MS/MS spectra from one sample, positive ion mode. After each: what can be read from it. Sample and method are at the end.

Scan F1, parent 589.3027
299.1383:25[C17H19N2O3+] 348.2057:11[C22H26N3O+] 392.1952:8[C23H26N3O3+] 406.2110:13[C24H28N3O3+] 421.2341:12[C22H33N2O6+] 464.2172:50[C26H30N3O5+] 465.2236:37[C26H31N3O5+•] 466.2328:100[C26H32N3O5+] 467.2357:17 589.3023:10[C33H41N4O6+ precursor]
Result: Likely formula C33H40N4O6 ([M+H]+, ion C33H41N4O6+). Eluted at 4.6 min.
Possible structures for C33H40N4O6 [M+H]+ (probability): CC=C1C(=CC2=NC(=Cc3[nH]c(CC4NC(=O)C(CC)=C4C)c(C)c3CCC(=O)O)C(CCC(=O)O)=C2C)NC(=O)C1C (in silico), p=0.13 | something else, p=0.87

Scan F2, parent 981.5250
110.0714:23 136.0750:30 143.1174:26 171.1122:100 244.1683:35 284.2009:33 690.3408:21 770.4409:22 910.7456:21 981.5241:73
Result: By mass alone: 143.1174 C7H15N2O+. No confident formula. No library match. Eluted at 4.7 min.

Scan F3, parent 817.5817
159.1189:7 245.1518:7 337.2524:15[C24H33O+] 355.2621:100[C24H35O2+] 356.2661:23 357.2704:7 373.2726:57[C24H37O3+] 374.2734:13 472.2534:6 482.2709:7
Result: Composition C48H81O10+; not identified further. This scan alone may not settle the call. Eluted at 4.7 min.
Possible structures for C24H40O5 [2M+H]+ (probability): cholic acid, CC(CCC(=O)O)C1CCC2C3C(O)CC4CC(O)CCC4(C)C3CC(O)C12C, p=0.30 | something else, p=0.70

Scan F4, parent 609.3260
148.0756:39[C9H10NO+] 150.0896:25[C7H10N4+•] 166.0858:100[C9H12NO2+] 167.0885:12 168.1023:63[C9H14NO2+] 273.1595:21[C16H21N2O2+] 275.1743:18[C16H23N2O2+] 291.1695:30[C16H23N2O3+] 293.1838:37 294.1884:10
Result: Likely formula C33H44N4O7 ([M+H]+, ion C33H45N4O7+). Eluted at 4.7 min.
Possible structures for C33H44N4O7 [M+H]+ (probability): CCC1=C(C)C(Cc2[nH]c(Cc3[nH]c(CC4NC(=O)C(C)=C4CCO)c(C)c3CCC(=O)O)c(CCC(=O)O)c2C)NC1=O, p=0.10 | something else, p=0.90

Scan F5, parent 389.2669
133.1009:29[C10H13+] 147.1174:23[C11H15+] 159.1171:36[C12H15+] 161.1331:21[C12H17+] 173.1323:25[C13H17+] 185.1308:22 213.1625:31[C16H21+] 353.2476:32[C24H33O2+ (loss of 2 H2O)] 355.2621:100 356.2648:23
Result: Composition C24H37O4+; not identified further. Eluted at 4.8 min.

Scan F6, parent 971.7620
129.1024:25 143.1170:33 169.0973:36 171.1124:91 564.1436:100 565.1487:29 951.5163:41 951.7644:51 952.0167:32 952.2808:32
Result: By mass alone: 171.1124 C8H15N2O2+, 169.0973 C8H13N2O2+, 129.1024 C6H13N2O+. No confident formula. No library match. Eluted at 4.9 min.

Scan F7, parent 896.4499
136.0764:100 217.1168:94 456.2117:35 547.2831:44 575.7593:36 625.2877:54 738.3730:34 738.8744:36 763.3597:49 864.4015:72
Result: No confident formula. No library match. Eluted at 4.9 min.

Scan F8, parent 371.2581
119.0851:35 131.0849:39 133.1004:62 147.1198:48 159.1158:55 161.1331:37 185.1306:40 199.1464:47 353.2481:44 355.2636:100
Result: Composition C24H35O3+; not identified further. Eluted at 5.0 min.

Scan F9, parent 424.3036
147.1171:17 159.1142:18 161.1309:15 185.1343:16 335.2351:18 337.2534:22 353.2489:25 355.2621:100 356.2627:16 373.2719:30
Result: Ion formula probably C24H42NO5+. Eluted at 5.0 min.

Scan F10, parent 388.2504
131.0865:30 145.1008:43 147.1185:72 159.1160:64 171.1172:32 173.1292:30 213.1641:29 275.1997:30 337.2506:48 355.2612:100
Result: By mass alone: 171.1172 C13H15+, 159.1160 C12H15+, 145.1008 C11H13+. No confident formula. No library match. Eluted at 5.0 min.

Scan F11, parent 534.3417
128.0703:9[C6H10NO2+] 164.0702:8[C9H10NO2+] 301.2149:8[C20H29O2+] 481.3096:8 498.3189:61[C30H44NO5+ (loss of 2 H2O)] 499.3240:19 516.3289:100[C30H46NO6+ (loss of H2O)] 517.3322:36 518.3447:7 534.3436:48[C30H48NO7+ precursor]
Result: Ion formula probably C30H48NO7+. This scan alone may not settle the call. Eluted at 5.1 min.

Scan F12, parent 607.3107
108.0799:9[C7H10N+] 150.0913:21[C9H12NO+] 168.1012:51[C9H14NO2+] 229.1334:24[C14H17N2O+] 271.1451:34 273.1222:30[C15H17N2O3+] 275.1728:14 289.1534:100[C16H21N2O3+] 290.1564:14 293.1841:27
Result: Ion formula probably C33H43N4O7+. Class: Tetrapyrroles and derivatives. Eluted at 5.1 min.

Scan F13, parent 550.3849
159.0773:32 215.1787:15[C16H23+] 241.1227:11[C16H17O2+] 321.2550:19 322.2614:9 339.2672:47[C24H35O+] 461.2195:18 471.3601:20 497.3365:100[C30H45N2O4+ (loss of 2 H2O + NH3)] 498.3425:18
Result: Likely Citrulline-DCA, CC(CCC(=O)NC(CCCNC(N)=O)C(=O)O)C1CCC2C3CCC4CC(O)CCC4(C)C3CC(O)C12C or a close isomer (C30H51N3O6, [M+H]+). Class: Steroids and steroid derivatives. Eluted at 5.1 min.
Possible structures for C30H51N3O6 [M+H]+ (probability): Citrulline-DCA, CC(CCC(=O)NC(CCCNC(N)=O)C(=O)O)C1CCC2C3CCC4CC(O)CCC4(C)C3CC(O)C12C, p=0.21 | Citrulline-UDCA, CC(CCC(=O)NC(CCCNC(N)=O)C(=O)O)C1CCC2C3C(O)CC4CC(O)CCC4(C)C3CCC12C, p=0.04 | something else, p=0.75

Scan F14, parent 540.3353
166.0524:100[C5H12NO3S+] 321.2580:19 340.2730:16 440.3141:48[C28H42NO3+] 440.3714:13[C26H50NO4+ (loss of C3O2S)] 441.3140:18 445.2143:14 458.3244:21[C28H44NO4+ (loss of CH6O2S)] 504.3127:59[C29H46NO4S+ (loss of 2 H2O)] 523.3343:14
Result: Ion formula probably C29H50NO6S+. Eluted at 5.1 min.

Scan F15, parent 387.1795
93.0706:3 103.0538:8[C8H7+] 105.0703:100[C8H9+] 106.0757:11 121.0641:16[C8H9O+]
Result: Likely formula C22H26O6 ([M+H]+, ion C22H27O6+). This scan alone may not settle the call. Eluted at 5.2 min.
Possible structures for C22H26O6 [M+H]+ (probability): Cc1ccc(C2OC3COC(c4ccc(C)cc4)OC3C(C(O)CO)O2)cc1, p=0.33 | Cc1ccc(C2OCC(C(O)C(O)C3COC(c4ccc(C)cc4)O3)O2)cc1, p=0.10 | Cc1ccc(C2OC3COC(c4ccccc4C)OC3C(C(O)CO)O2)cc1, p=0.05 | Cc1cccc(C2OC3COC(c4cccc(C)c4)OC3C(C(O)CO)O2)c1, p=0.04 | Cc1ccccc1C1OC2COC(c3ccccc3C)OC2C(C(O)CO)O1, p=0.03 | something else, p=0.45

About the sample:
Species: Mus musculus
MS platform: impact
Sample: material: caecum tissue; method: C18 RP-UHPLC, Bruker Maxis Impact, positive ESI; extract: methanol-water (1:1); health: healthy
Study: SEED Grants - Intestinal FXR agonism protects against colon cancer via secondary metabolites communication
Keywords: SEED Grants, Mouse, GNPS, Metabolomics
Repository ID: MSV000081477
